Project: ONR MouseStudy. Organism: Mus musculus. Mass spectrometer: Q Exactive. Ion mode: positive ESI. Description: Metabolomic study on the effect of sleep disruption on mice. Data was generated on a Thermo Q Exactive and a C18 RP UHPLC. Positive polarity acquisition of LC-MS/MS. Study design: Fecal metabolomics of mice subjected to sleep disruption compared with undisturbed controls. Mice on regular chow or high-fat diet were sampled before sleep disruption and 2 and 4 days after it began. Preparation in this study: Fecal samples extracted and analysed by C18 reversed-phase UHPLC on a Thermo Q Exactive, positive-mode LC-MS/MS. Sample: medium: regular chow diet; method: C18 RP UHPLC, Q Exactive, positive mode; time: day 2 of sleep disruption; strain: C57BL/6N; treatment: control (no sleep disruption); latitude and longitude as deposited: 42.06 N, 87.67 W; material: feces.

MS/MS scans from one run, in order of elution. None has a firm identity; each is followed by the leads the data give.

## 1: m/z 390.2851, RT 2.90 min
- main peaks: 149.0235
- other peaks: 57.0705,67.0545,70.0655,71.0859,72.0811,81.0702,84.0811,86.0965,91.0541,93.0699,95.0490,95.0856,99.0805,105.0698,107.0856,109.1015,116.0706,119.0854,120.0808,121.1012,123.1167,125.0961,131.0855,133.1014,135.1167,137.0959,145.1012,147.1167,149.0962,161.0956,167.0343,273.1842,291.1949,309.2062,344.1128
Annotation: Best ion formula, uncertain: C20H40NO6+. This scan alone may not settle the call.
Annotated peaks: 57.0705 = C4H9+ | 67.0545 = C5H7+ | 70.0655 = C4H8N+ | 71.0859 = C5H11+ | 72.0811 = C4H10N+ | 81.0702 = C6H9+ | 84.0811 = C5H10N+ | 86.0965 = C5H12N+ | 91.0541 = C7H7+ | 93.0699 = C7H9+ | 95.0490 = C6H7O+ | 95.0856 = C7H11+ | 99.0805 = C6H11O+ | 105.0698 = C8H9+ | 107.0856 = C8H11+ | 109.1015 = C8H13+ | 116.0706 = C5H10NO2+ | 119.0854 = C9H11+ | 120.0808 = C8H10N+ | 123.1167 = C9H15+ | 125.0961 = C8H13O+ | 131.0855 = C10H11+ | 133.1014 = C10H13+ | 135.1167 = C10H15+ | 137.0959 = C9H13O+ | 145.1012 = C11H13+ | 147.1167 = C11H15+ | 149.0235 = C8H5O3+ | 149.0962 = C10H13O+ | 161.0956 = C11H13O+ | 167.0343 = C8H7O4+ | 273.1842 = C18H25O2+ | 291.1949 = C18H27O3+ (C2H13NO3 lost) | 309.2062 = C18H29O4+ (C2H11NO2 lost)

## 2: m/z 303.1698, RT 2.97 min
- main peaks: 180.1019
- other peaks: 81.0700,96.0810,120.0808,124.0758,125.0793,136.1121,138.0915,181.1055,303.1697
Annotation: Best ion formula, uncertain: C17H23N2O3+.
Annotated peaks: 124.0758 = C7H10NO+ | 180.1019 = C10H14NO2+ | 303.1697 = C17H23N2O3+ precursor

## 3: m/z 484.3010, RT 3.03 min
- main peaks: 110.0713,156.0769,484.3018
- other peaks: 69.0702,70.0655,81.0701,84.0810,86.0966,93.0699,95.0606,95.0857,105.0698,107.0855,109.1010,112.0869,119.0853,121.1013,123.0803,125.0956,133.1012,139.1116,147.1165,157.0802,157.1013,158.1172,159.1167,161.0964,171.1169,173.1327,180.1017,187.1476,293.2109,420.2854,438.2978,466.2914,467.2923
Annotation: C24H42N3O7+; most likely C24H41N3O7 as [M+H]+. No structure assigned. Likely class: Carboxylic acids and derivatives. This scan alone may not settle the call.
Annotated peaks: 69.0702 = C5H9+ | 70.0655 = C4H8N+ | 81.0701 = C6H9+ | 84.0810 = C5H10N+ | 86.0966 = C5H12N+ | 93.0699 = C7H9+ | 95.0606 = C5H7N2+ | 95.0857 = C7H11+ | 105.0698 = C8H9+ | 107.0855 = C8H11+ | 109.1010 = C8H13+ | 110.0713 = C5H8N3+ | 112.0869 = C5H10N3+ | 119.0853 = C9H11+ | 123.0803 = C8H11O+ | 125.0956 = C8H13O+ | 133.1012 = C10H13+ | 139.1116 = C9H15O+ | 147.1165 = C11H15+ | 156.0769 = C6H10N3O2+ | 157.1013 = C12H13+ | 158.1172 = C8H16NO2+ | 159.1167 = C12H15+ | 161.0964 = C11H13O+ | 171.1169 = C13H15+ | 173.1327 = C13H17+ | 180.1017 = C10H14NO2+ | 187.1476 = C14H19+ | 293.2109 = C18H29O3+ | 420.2854 = C23H38N3O4+ (CH2O2 + H2O lost) | 438.2978 = C23H40N3O5+ (CH2O2 lost) | 466.2914 = C24H40N3O6+ (H2O lost) | 484.3018 = C24H42N3O7+ precursor

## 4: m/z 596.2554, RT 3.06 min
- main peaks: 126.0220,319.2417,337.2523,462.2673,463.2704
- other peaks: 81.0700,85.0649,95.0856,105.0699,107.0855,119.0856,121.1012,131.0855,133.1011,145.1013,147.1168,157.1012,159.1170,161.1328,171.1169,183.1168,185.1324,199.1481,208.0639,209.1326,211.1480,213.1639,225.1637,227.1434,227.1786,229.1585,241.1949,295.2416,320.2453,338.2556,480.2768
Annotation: [M+H]+ of C26H45NO10S2; a weak lead is 3-Sulfocholyltaurine, CC(CCC(=O)NCCS(=O)(=O)O)C1CCC2C3C(O)CC4CC(OS(=O)(=O)O)CCC4(C)C3CC(O)C12C or something close to it. Likely class: Steroids and steroid derivatives.
Annotated peaks: 81.0700 = C6H9+ | 85.0649 = C5H9O+ | 95.0856 = C7H11+ | 107.0855 = C8H11+ | 119.0856 = C9H11+ | 126.0220 = C2H8NO3S+ | 133.1011 = C10H13+ | 145.1013 = C11H13+ | 147.1168 = C11H15+ | 157.1012 = C12H13+ | 159.1170 = C12H15+ | 161.1328 = C12H17+ | 171.1169 = C13H15+ | 183.1168 = C14H15+ | 185.1324 = C14H17+ | 199.1481 = C15H19+ | 208.0639 = C7H14NO4S+ | 209.1326 = C16H17+ | 211.1480 = C16H19+ | 213.1639 = C16H21+ | 225.1637 = C17H21+ | 227.1434 = C16H19O+ | 227.1786 = C17H23+ | 241.1949 = C18H25+ | 319.2417 = C24H31+ | 337.2523 = C24H33O+ | 462.2673 = C22H40NO9+
Chance of each structure for C26H45NO10S2 [M+H]+: 0.40 3-Sulfocholyltaurine, CC(CCC(=O)NCCS(=O)(=O)O)C1CCC2C3C(O)CC4CC(OS(=O)(=O)O)CCC4(C)C3CC(O)C12C | 0.13 CC(CCC(=O)NCCS(=O)(=O)O)C1CCC2C3C(OS(=O)(=O)O)CC4CC(O)CCC4(C)C3CC(O)C12C | 0.06 CC(CCC(=O)NCCS(=O)(=O)O)C1CCC2C3C(OS(=O)(=O)O)C(O)C4CC(O)CCC4(C)C3CCC12C | 0.41 other

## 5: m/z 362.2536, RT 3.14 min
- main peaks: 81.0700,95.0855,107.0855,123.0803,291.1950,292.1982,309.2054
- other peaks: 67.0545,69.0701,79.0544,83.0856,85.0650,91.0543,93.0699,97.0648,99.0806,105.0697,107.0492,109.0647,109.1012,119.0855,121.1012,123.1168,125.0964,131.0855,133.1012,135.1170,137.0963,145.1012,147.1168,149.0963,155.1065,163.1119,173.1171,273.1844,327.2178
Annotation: [M+NH4]+ of C18H32O6; a weak lead is delta14-9-PhytoF, CCC(O)C=CC(O)C1CC(O)C(CCCCCCCC(=O)O)O1 or something close to it.
Annotated peaks: 67.0545 = C5H7+ | 69.0701 = C5H9+ | 79.0544 = C6H7+ | 81.0700 = C6H9+ | 83.0856 = C6H11+ | 85.0650 = C5H9O+ | 91.0543 = C7H7+ | 93.0699 = C7H9+ | 95.0855 = C7H11+ | 97.0648 = C6H9O+ | 99.0806 = C6H11O+ | 105.0697 = C8H9+ | 107.0492 = C7H7O+ | 107.0855 = C8H11+ | 109.0647 = C7H9O+ | 109.1012 = C8H13+ | 119.0855 = C9H11+ | 123.0803 = C8H11O+ | 123.1168 = C9H15+ | 125.0964 = C8H13O+ | 131.0855 = C10H11+ | 133.1012 = C10H13+ | 135.1170 = C10H15+ | 137.0963 = C9H13O+ | 145.1012 = C11H13+ | 147.1168 = C11H15+ | 149.0963 = C10H13O+ | 155.1065 = C9H15O2+ | 163.1119 = C11H15O+ | 173.1171 = C9H17O3+ | 273.1844 = C18H25O2+ (H11NO4 lost) | 291.1950 = C18H27O3+ (H9NO3 lost) | 309.2054 = C18H29O4+ (2 H2O + NH3 lost) | 327.2178 = C18H31O5+ (H2O + NH3 lost)
Chance of each structure for C18H32O6 [M+NH4]+: 0.12 delta14-10-PhytoF, CCC(O)C=CC1OC(C(O)CCCCCCCC(=O)O)CC1O | 0.06 delta14-9-PhytoF, CCC(O)C=CC(O)C1CC(O)C(CCCCCCCC(=O)O)O1 | 0.06 FA 18:2+4O, CCC(O)C1CC(O)C(C=CC(O)CCCCCCCC(=O)O)O1 | 0.05 delta10-13-PhytoF, CCC1OC(C(O)C=CC(O)CCCCCCCC(=O)O)CC1O | 0.71 other

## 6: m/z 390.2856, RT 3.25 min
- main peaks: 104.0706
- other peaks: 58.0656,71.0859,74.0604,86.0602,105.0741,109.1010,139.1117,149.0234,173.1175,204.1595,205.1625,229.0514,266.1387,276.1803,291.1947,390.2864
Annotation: Ranked ion formulas (unconfirmed): C20H40NO6+ 0.71. Assuming C20H40NO6+: fragments: 276.1803 C13H26NO5+, 204.1595 C10H22NO3+, 149.0234 C8H5O3+, 104.0706 C4H10NO2+, 86.0602 C4H8NO+.

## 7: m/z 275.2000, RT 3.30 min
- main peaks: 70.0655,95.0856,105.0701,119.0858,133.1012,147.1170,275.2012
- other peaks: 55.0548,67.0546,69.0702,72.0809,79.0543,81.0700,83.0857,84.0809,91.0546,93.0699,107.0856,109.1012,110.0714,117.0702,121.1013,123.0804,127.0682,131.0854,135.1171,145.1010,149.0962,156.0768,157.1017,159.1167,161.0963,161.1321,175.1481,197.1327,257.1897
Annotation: Losses from the precursor: H2O to 257.1897. Fragments with one fitting formula: 161.1321 C12H17+, 159.1167 C12H15+, 157.1017 C12H13+, 147.1170 C11H15+, 145.1010 C11H13+, 135.1171 C10H15+, 133.1012 C10H13+, 131.0854 C10H11+, 119.0858 C9H11+, 117.0702 C9H9+, 109.1012 C8H13+, 107.0856 C8H11+, 105.0701 C8H9+, 95.0856 C7H11+, 93.0699 C7H9+, 91.0546 C7H7+, 84.0809 C5H10N+, 83.0857 C6H11+, 81.0700 C6H9+, 79.0543 C6H7+, 72.0809 C4H10N+, 70.0655 C4H8N+, 69.0702 C5H9+, 67.0546 C5H7+, 55.0548 C4H7+. Often a marker: 91.0546 (benzyl or tropylium), 70.0655 (proline immonium); isomers are possible.

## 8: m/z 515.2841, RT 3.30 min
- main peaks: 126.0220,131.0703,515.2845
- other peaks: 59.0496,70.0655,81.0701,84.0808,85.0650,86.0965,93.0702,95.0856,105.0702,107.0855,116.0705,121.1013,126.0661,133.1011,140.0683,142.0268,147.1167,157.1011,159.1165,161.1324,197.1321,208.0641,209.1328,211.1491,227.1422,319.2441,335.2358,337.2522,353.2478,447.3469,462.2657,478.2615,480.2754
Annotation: Best ion formula, uncertain: C26H44NO7S+. The selected precursor is its M+1 isotope peak.

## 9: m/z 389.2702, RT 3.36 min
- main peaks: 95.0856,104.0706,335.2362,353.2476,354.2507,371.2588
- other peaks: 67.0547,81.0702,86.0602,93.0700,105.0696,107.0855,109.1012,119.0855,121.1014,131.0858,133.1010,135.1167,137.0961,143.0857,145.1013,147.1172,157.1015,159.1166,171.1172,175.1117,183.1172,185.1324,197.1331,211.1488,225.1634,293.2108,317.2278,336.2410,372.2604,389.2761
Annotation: Best ion formula, uncertain: C24H37O4+. Likely class: Steroids and steroid derivatives.
Annotated peaks: 67.0547 = C5H7+ | 81.0702 = C6H9+ | 93.0700 = C7H9+ | 95.0856 = C7H11+ | 105.0696 = C8H9+ | 107.0855 = C8H11+ | 109.1012 = C8H13+ | 119.0855 = C9H11+ | 131.0858 = C10H11+ | 133.1010 = C10H13+ | 135.1167 = C10H15+ | 137.0961 = C9H13O+ | 143.0857 = C11H11+ | 145.1013 = C11H13+ | 147.1172 = C11H15+ | 157.1015 = C12H13+ | 159.1166 = C12H15+ | 171.1172 = C13H15+ | 175.1117 = C12H15O+ | 183.1172 = C14H15+ | 185.1324 = C14H17+ | 197.1331 = C15H17+ | 211.1488 = C16H19+ | 225.1634 = C17H21+ | 293.2108 = C18H29O3+ (C6H8O lost) | 317.2278 = C24H29+ (H8O4 lost) | 335.2362 = C24H31O+ (3 H2O lost) | 353.2476 = C24H33O2+ (2 H2O lost) | 371.2588 = C24H35O3+ (H2O lost)

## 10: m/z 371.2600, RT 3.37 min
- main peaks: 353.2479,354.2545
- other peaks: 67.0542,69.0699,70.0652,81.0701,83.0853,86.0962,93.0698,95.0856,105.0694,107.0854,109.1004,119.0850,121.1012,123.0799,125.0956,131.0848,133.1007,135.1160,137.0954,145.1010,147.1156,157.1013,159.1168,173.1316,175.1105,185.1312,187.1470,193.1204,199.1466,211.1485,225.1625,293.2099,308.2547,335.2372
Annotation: Fragments with one fitting formula: 159.1168 C12H15+, 157.1013 C12H13+, 145.1010 C11H13+, 133.1007 C10H13+, 131.0848 C10H11+, 119.0850 C9H11+, 109.1004 C8H13+, 107.0854 C8H11+, 105.0694 C8H9+, 95.0856 C7H11+, 93.0698 C7H9+, 86.0962 C5H12N+, 83.0853 C6H11+, 81.0701 C6H9+, 70.0652 C4H8N+, 69.0699 C5H9+, 67.0542 C5H7+.

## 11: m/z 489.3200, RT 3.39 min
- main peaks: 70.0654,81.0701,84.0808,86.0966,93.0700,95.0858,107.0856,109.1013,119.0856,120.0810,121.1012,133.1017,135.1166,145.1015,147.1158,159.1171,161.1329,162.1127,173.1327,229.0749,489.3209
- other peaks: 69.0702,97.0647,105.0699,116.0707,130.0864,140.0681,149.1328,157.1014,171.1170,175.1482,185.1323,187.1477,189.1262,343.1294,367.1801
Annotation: Fragments with one fitting formula: 173.1327 C13H17+, 171.1170 C13H15+, 161.1329 C12H17+, 159.1171 C12H15+, 157.1014 C12H13+, 149.1328 C11H17+, 145.1015 C11H13+, 135.1166 C10H15+, 133.1017 C10H13+, 120.0810 C8H10N+, 119.0856 C9H11+, 116.0707 C5H10NO2+, 109.1013 C8H13+, 107.0856 C8H11+, 105.0699 C8H9+, 95.0858 C7H11+, 93.0700 C7H9+, 86.0966 C5H12N+, 84.0808 C5H10N+, 81.0701 C6H9+, 70.0654 C4H8N+, 69.0702 C5H9+. Often a marker: 120.0810 (phenylalanine immonium), 86.0966 (leucine or isoleucine immonium), 84.0808 (lysine or pipecolate immonium); isomers are possible.

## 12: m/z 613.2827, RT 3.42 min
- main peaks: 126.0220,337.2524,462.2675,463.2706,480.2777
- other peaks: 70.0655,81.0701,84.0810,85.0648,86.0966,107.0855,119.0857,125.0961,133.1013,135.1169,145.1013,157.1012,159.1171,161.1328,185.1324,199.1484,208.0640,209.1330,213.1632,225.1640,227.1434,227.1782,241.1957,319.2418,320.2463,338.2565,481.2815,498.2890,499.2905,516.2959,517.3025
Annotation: [M+NH4]+ of C26H45NO10S2; a weak lead is 3-Sulfocholyltaurine, CC(CCC(=O)NCCS(=O)(=O)O)C1CCC2C3C(O)CC4CC(OS(=O)(=O)O)CCC4(C)C3CC(O)C12C or something close to it. Likely class: Steroids and steroid derivatives.
Annotated peaks: 86.0966 = C5H12N+ | 107.0855 = C8H11+ | 126.0220 = C2H8NO3S+ | 159.1171 = C12H15+ | 185.1324 = C14H17+ | 199.1484 = C15H19+ | 208.0640 = C7H14NO4S+ | 213.1632 = C16H21+ | 227.1434 = C16H19O+ | 227.1782 = C17H23+ | 241.1957 = C18H25+ | 462.2675 = C22H40NO9+ | 480.2777 = C22H42NO10+ | 498.2890 = C23H48NO6S2+
Chance of each structure for C26H45NO10S2 [M+NH4]+: 0.28 3-Sulfocholyltaurine, CC(CCC(=O)NCCS(=O)(=O)O)C1CCC2C3C(O)CC4CC(OS(=O)(=O)O)CCC4(C)C3CC(O)C12C | 0.14 CC(CCC(=O)NCCS(=O)(=O)O)C1CCC2C3C(OS(=O)(=O)O)CC4CC(O)CCC4(C)C3CC(O)C12C | 0.03 CC(CCC(=O)NCCS(=O)(=O)O)C1CCC2C3C(O)CC4CC(O)CCC4(C)C3CC(OS(=O)(=O)O)C12C (in silico) | 0.55 other

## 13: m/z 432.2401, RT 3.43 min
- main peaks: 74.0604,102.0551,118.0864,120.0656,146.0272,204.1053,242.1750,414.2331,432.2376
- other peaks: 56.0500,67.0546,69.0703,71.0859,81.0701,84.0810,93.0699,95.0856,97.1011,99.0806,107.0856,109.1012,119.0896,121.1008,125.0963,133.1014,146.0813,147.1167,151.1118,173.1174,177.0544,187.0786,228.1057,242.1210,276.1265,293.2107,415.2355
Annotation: Best ion formula, uncertain: C21H38NO6S+. This scan alone may not settle the call.
Annotated peaks: 56.0500 = C3H6N+ | 67.0546 = C5H7+ | 69.0703 = C5H9+ | 71.0859 = C5H11+ | 74.0604 = C3H8NO+ | 81.0701 = C6H9+ | 84.0810 = C5H10N+ | 93.0699 = C7H9+ | 95.0856 = C7H11+ | 97.1011 = C7H13+ | 99.0806 = C6H11O+ | 102.0551 = C4H8NO2+ | 107.0856 = C8H11+ | 109.1012 = C8H13+ | 118.0864 = C5H12NO2+ | 120.0656 = C4H10NO3+ | 125.0963 = C8H13O+ | 133.1014 = C10H13+ | 146.0272 = C5H8NO2S+ | 146.0813 = C6H12NO3+ | 147.1167 = C11H15+ | 151.1118 = C10H15O+ | 173.1174 = C9H17O3+ | 177.0544 = C10H9O3+ | 187.0786 = C9H15O2S+ | 204.1053 = C9H18NO2S+ | 228.1057 = C11H18NO2S+ | 242.1210 = C12H20NO2S+ | 242.1750 = C13H24NO3+ | 276.1265 = C12H22NO4S+ | 293.2107 = C18H29O3+ | 414.2331 = C21H36NO5S+ (H2O lost) | 432.2376 = C21H38NO6S+ precursor

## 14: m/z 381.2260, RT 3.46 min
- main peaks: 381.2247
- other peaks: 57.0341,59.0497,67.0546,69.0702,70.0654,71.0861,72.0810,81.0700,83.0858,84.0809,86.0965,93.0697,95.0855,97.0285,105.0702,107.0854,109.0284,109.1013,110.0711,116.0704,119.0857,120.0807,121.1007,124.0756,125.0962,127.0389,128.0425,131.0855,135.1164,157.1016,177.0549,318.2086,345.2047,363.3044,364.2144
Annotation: Losses from the precursor: 2 H2O to 345.2047. Fragments with one fitting formula: 157.1016 C12H13+, 135.1164 C10H15+, 131.0855 C10H11+, 120.0807 C8H10N+, 119.0857 C9H11+, 116.0704 C5H10NO2+, 109.1013 C8H13+, 107.0854 C8H11+, 105.0702 C8H9+, 95.0855 C7H11+, 93.0697 C7H9+, 86.0965 C5H12N+, 84.0809 C5H10N+, 83.0858 C6H11+, 81.0700 C6H9+, 72.0810 C4H10N+, 71.0861 C5H11+, 70.0654 C4H8N+, 69.0702 C5H9+, 67.0546 C5H7+, 59.0497 C3H7O+, 57.0341 C3H5O+. Often a marker: 120.0807 (phenylalanine immonium), 86.0965 (leucine or isoleucine immonium), 84.0809 (lysine or pipecolate immonium); isomers are possible.

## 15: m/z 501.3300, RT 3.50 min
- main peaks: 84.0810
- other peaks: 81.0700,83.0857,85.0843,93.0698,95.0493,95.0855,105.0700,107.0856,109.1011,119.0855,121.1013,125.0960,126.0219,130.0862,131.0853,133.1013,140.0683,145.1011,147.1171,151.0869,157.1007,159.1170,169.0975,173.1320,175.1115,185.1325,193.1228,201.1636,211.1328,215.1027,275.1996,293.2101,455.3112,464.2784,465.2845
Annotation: Best ion formula, uncertain: C29H45N2O5+.
Annotated peaks: 81.0700 = C6H9+ | 83.0857 = C6H11+ | 84.0810 = C5H10N+ | 93.0698 = C7H9+ | 95.0855 = C7H11+ | 105.0700 = C8H9+ | 107.0856 = C8H11+ | 109.1011 = C8H13+ | 119.0855 = C9H11+ | 133.1013 = C10H13+ | 145.1011 = C11H13+ | 147.1171 = C11H15+ | 157.1007 = C12H13+ | 159.1170 = C12H15+ | 169.0975 = C8H13N2O2+ | 173.1320 = C13H17+ | 175.1115 = C12H15O+ | 185.1325 = C14H17+ | 193.1228 = C12H17O2+ | 211.1328 = C12H19O3+ | 215.1027 = C9H15N2O4+ | 275.1996 = C18H27O2+ | 293.2101 = C18H29O3+

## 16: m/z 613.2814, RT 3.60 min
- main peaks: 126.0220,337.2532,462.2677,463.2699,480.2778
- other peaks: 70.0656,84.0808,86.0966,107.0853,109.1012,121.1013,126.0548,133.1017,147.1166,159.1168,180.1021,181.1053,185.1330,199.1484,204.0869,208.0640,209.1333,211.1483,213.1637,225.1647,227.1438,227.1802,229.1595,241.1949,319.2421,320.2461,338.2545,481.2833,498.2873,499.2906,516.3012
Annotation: [M+NH4]+ of C26H45NO10S2; a weak lead is 3-Sulfocholyltaurine, CC(CCC(=O)NCCS(=O)(=O)O)C1CCC2C3C(O)CC4CC(OS(=O)(=O)O)CCC4(C)C3CC(O)C12C or something close to it. Likely class: Steroids and steroid derivatives.
Annotated peaks: 86.0966 = C5H12N+ | 107.0853 = C8H11+ | 109.1012 = C8H13+ | 126.0220 = C2H8NO3S+ | 126.0548 = C6H8NO2+ | 133.1017 = C10H13+ | 147.1166 = C11H15+ | 159.1168 = C12H15+ | 180.1021 = C10H14NO2+ | 185.1330 = C14H17+ | 199.1484 = C15H19+ | 208.0640 = C7H14NO4S+ | 211.1483 = C16H19+ | 213.1637 = C16H21+ | 227.1438 = C16H19O+ | 227.1802 = C17H23+ | 241.1949 = C18H25+ | 480.2778 = C22H42NO10+ | 516.3012 = C26H46NO7S+ (H3NO3S lost)
Chance of each structure for C26H45NO10S2 [M+NH4]+: 0.28 3-Sulfocholyltaurine, CC(CCC(=O)NCCS(=O)(=O)O)C1CCC2C3C(O)CC4CC(OS(=O)(=O)O)CCC4(C)C3CC(O)C12C | 0.14 CC(CCC(=O)NCCS(=O)(=O)O)C1CCC2C3C(OS(=O)(=O)O)CC4CC(O)CCC4(C)C3CC(O)C12C | 0.03 CC(CCC(=O)NCCS(=O)(=O)O)C1CCC2C3C(O)CC4CC(O)CCC4(C)C3CC(OS(=O)(=O)O)C12C (in silico) | 0.55 other
